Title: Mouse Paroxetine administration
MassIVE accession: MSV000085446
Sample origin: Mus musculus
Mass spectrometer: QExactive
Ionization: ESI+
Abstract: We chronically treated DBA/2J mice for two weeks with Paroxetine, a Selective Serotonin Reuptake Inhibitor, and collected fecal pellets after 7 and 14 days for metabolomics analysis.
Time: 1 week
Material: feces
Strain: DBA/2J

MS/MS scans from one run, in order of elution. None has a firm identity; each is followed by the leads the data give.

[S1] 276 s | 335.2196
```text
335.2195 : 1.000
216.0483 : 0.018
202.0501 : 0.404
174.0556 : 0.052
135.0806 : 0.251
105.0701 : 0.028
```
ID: C18H32NaO4+; most likely C18H32O4 as [M+Na]+. No structure assigned.

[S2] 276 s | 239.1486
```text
239.1498 : 0.037 <C10H23O6+ (precursor)>
195.1232 : 0.210 <C8H19O5+ (loss of C2H4O)>
163.0757 : 0.275
151.0967 : 0.030
133.0860 : 0.368 <C6H13O3+>
109.1013 : 0.059 <C8H13+>
105.0337 : 0.331 <C7H5O+>
89.0599 : 1.000 <C4H9O2+>
87.0443 : 0.071 <C4H7O2+>
81.0701 : 0.060 <C6H9+>
73.0288 : 0.285 <C3H5O2+>
59.0497 : 0.189 <C3H7O+>
```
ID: [M+H]+ of C10H22O6; probably pentaethylene glycol, OCCOCCOCCOCCOCCO or a near isomer.
Ranked candidates for C10H22O6 [M+H]+: pentaethylene glycol, OCCOCCOCCOCCOCCO (32%); something else (68%)

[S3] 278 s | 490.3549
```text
455.3165 : 0.197 <C29H43O4+ (loss of H2O + NH3)>
187.1486 : 0.099 <C14H19+>
177.1640 : 1.000 <C13H21+>
175.1485 : 0.097 <C13H19+>
173.1328 : 0.274 <C13H17+>
161.1333 : 0.237 <C12H17+>
149.1329 : 0.253 <C11H17+>
147.1169 : 0.178 <C11H15+>
145.1016 : 0.223 <C11H13+>
135.1170 : 0.221 <C10H15+>
133.1014 : 0.095 <C10H13+>
121.1014 : 0.419 <C9H13+>
119.0860 : 0.092 <C9H11+>
109.1013 : 0.259 <C8H13+>
107.0858 : 0.257 <C8H11+>
95.0858 : 0.434 <C7H11+>
93.0701 : 0.218 <C7H9+>
81.0702 : 0.260 <C6H9+>
```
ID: C29H48NO5+; most likely C29H44O5 as [M+NH4]+. No structure assigned.

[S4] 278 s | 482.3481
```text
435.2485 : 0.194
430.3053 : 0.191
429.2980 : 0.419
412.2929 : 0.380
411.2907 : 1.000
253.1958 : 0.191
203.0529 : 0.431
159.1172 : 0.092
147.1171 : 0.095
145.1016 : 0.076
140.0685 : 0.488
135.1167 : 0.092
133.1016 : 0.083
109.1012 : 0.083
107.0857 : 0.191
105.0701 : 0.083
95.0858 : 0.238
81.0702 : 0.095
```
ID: C27H48NO6+; most likely C27H44O6 as [M+NH4]+. No structure assigned.

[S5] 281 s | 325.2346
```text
325.2352 : 1.000 <C17H34NaO4+ (precursor)>
307.2623 : 0.054
181.1226 : 0.047
163.1118 : 0.030 <C11H15O+>
151.1484 : 0.033 <C11H19+>
149.1326 : 0.030 <C11H17+>
137.1327 : 0.051 <C10H17+>
135.1169 : 0.057 <C10H15+>
123.1171 : 0.088 <C9H15+>
121.1015 : 0.115 <C9H13+>
109.1014 : 0.166 <C8H13+>
107.0856 : 0.042 <C8H11+>
97.1013 : 0.048 <C7H13+>
95.0857 : 0.201 <C7H11+>
83.0859 : 0.141 <C6H11+>
81.0702 : 0.136 <C6H9+>
69.0703 : 0.109 <C5H9+>
57.0704 : 0.047 <C4H9+>
```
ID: Ion formula probably C17H34NaO4+.

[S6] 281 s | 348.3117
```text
311.2587 : 0.233
293.2462 : 0.294
280.2345 : 0.259
279.2317 : 1.000
261.2221 : 0.236
149.1333 : 0.248 <C11H17+>
137.1328 : 0.232 <C10H17+>
135.1171 : 0.247 <C10H15+>
133.1013 : 0.264 <C10H13+>
123.1169 : 0.219 <C9H15+>
121.1014 : 0.248 <C9H13+>
113.0962 : 0.363 <C7H13O+>
109.1014 : 0.360 <C8H13+>
95.0857 : 0.763 <C7H11+>
85.1015 : 0.296 <C6H13+>
83.0858 : 0.226 <C6H11+>
81.0702 : 0.989 <C6H9+>
67.0547 : 0.614 <C5H7+>
```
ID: Ion formula probably C19H42NO4+.

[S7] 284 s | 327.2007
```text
309.2570 : 0.264
275.2013 : 0.158
201.1643 : 0.149
147.1169 : 0.151 <C11H15+>
133.1015 : 0.153 <C10H13+>
133.0861 : 0.573 <C6H13O3+>
121.1011 : 0.204 <C9H13+>
119.0857 : 0.172 <C9H11+>
109.1016 : 0.187 <C8H13+>
107.0857 : 0.251 <C8H11+>
98.9844 : 0.269
95.0859 : 0.231 <C7H11+>
93.0701 : 0.195 <C7H9+>
89.0599 : 1.000 <C4H9O2+>
81.0703 : 0.224 <C6H9+>
79.0547 : 0.144 <C6H7+>
69.0703 : 0.178 <C5H9+>
67.0548 : 0.141 <C5H7+>
```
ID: Tentatively heptaethylene glycol, OCCOCCOCCOCCOCCOCCOCCO (C14H30O8, [M+H]+).
Ranked candidates for C14H30O8 [M+H]+: heptaethylene glycol, OCCOCCOCCOCCOCCOCCOCCO (56%); something else (44%)

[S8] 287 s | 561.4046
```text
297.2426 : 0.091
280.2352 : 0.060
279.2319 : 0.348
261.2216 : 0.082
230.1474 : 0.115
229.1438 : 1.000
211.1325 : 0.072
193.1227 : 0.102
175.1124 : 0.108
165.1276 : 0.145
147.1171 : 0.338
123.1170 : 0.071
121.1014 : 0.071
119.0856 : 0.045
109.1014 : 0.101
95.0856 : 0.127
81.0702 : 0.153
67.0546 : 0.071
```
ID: Small ions: 165.1276 C11H17O+, 147.1171 C11H15+, 123.1170 C9H15+, 121.1014 C9H13+, 109.1014 C8H13+, 95.0856 C7H11+, 81.0702 C6H9+, 67.0546 C5H7+. No formula scored well. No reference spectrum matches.

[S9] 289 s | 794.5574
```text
407.2999 : 0.031
406.2958 : 0.139 <C24H40NO4+>
390.2726 : 0.157
389.2692 : 0.729 <C24H37O4+>
372.2622 : 0.211
371.2588 : 1.000 <C24H35O3+>
353.2483 : 0.146 <C24H33O2+>
335.2365 : 0.049 <C24H31O+>
326.2560 : 0.101
325.2528 : 0.489 <C23H33O+>
307.2417 : 0.042 <C23H31+>
165.1277 : 0.033
147.1170 : 0.124 <C11H15+>
145.1014 : 0.043 <C11H13+>
```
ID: C48H76NO8+; most likely C24H36O4 as [2M+NH4]+. No structure assigned. Another ion of the same compound would help confirm this.

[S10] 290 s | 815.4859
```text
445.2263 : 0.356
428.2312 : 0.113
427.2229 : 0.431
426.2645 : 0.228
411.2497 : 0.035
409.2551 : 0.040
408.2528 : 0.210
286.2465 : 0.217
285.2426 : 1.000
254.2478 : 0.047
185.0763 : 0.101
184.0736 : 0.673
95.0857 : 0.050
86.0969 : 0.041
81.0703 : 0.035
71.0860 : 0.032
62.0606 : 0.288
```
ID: Small ions: 95.0857 C7H11+, 62.0606 C2H8NO+. No formula scored well. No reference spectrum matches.

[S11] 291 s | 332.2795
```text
279.2318 : 0.435 <C18H31O2+ (loss of 2 H2O + NH3)>
191.1797 : 0.315
153.1277 : 0.206 <C10H17O+>
150.0634 : 0.110
149.1328 : 0.142 <C11H17+>
149.0600 : 1.000
135.1170 : 0.799 <C10H15+>
121.1014 : 0.227 <C9H13+>
113.0963 : 0.118 <C7H13O+>
109.1014 : 0.299 <C8H13+>
107.0857 : 0.236 <C8H11+>
95.0857 : 0.509 <C7H11+>
93.0701 : 0.112 <C7H9+>
85.1014 : 0.101 <C6H13+>
83.0858 : 0.167 <C6H11+>
81.0702 : 0.214 <C6H9+>
69.0703 : 0.100 <C5H9+>
67.0547 : 0.118 <C5H7+>
```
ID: C18H38NO4+; most likely C18H34O4 as [M+NH4]+. No structure assigned.

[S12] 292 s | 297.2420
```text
280.2640 : 0.163
279.2317 : 0.546 <C18H31O2+ (loss of H2O)>
261.2214 : 0.131 <C18H29O+ (loss of 2 H2O)>
147.1170 : 0.185 <C11H15+>
135.1170 : 0.151 <C10H15+>
131.0493 : 1.000
121.1014 : 0.140 <C9H13+>
113.0963 : 0.228 <C7H13O+>
109.1014 : 0.192 <C8H13+>
107.0857 : 0.143 <C8H11+>
99.0806 : 0.338 <C6H11O+>
95.0857 : 0.407 <C7H11+>
85.1014 : 0.195 <C6H13+>
83.0858 : 0.135 <C6H11+>
81.0702 : 0.394 <C6H9+>
71.0860 : 0.351 <C5H11+>
69.0703 : 0.126 <C5H9+>
67.0547 : 0.257 <C5H7+>
```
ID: The ion is C18H33O3+.

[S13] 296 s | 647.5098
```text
298.2458 : 0.093
297.2422 : 0.530 <C18H33O3+>
280.2351 : 0.165
279.2318 : 1.000 <C18H31O2+>
261.2213 : 0.256 <C18H29O+>
243.2110 : 0.087 <C18H27+>
161.1328 : 0.074 <C12H17+>
147.1169 : 0.073 <C11H15+>
137.1327 : 0.082 <C10H17+>
135.1170 : 0.095 <C10H15+>
123.1169 : 0.151 <C9H15+>
121.1013 : 0.112 <C9H13+>
109.1013 : 0.232 <C8H13+>
107.0856 : 0.063 <C8H11+>
95.0857 : 0.345 <C7H11+>
93.0701 : 0.064 <C7H9+>
81.0702 : 0.323 <C6H9+>
67.0547 : 0.154 <C5H7+>
```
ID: Ion formula probably C36H71O9+. Another ion of the same compound would help confirm this.

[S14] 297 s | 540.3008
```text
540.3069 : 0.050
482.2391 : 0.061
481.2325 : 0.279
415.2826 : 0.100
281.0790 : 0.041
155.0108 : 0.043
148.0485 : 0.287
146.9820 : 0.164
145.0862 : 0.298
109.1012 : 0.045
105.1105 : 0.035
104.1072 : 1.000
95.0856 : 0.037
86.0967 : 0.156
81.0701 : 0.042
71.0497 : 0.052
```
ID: Small ions: 145.0862 C7H13O3+, 104.1072 C5H14NO+, 86.0967 C5H12N+, 71.0497 C4H7O+. No formula scored well. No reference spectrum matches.

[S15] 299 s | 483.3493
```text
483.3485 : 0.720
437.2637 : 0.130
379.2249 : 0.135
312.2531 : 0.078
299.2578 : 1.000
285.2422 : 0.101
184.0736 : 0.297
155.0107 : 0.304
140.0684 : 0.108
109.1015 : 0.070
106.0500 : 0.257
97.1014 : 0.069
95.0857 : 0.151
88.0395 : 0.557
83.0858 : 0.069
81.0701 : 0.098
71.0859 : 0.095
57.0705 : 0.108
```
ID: Small ions: 109.1015 C8H13+, 106.0500 C3H8NO3+, 97.1014 C7H13+, 95.0857 C7H11+, 88.0395 C3H6NO2+, 83.0858 C6H11+, 81.0701 C6H9+, 71.0859 C5H11+, 57.0705 C4H9+. No formula scored well. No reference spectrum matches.
